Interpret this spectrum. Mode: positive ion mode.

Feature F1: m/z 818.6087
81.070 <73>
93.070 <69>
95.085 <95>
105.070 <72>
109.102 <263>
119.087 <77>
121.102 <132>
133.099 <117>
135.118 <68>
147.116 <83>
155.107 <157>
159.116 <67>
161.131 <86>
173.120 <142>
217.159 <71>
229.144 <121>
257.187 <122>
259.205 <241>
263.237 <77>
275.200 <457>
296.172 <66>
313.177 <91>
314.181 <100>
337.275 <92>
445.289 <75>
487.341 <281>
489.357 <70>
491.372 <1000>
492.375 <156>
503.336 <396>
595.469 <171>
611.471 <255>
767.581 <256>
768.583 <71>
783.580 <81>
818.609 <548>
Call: Fragments with one fitting formula: 155.107 C9H15O2+, 105.070 C8H9+, 95.085 C7H11+, 93.070 C7H9+, 81.070 C6H9+. No formula scored well. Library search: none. It comes off at 17.4 min.

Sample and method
Source given for the study: eudicotyledons
Acquired on: Maxis II q-TOF
Preparation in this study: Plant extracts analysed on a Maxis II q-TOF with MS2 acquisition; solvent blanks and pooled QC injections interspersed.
Title: Various plant parts
Accession: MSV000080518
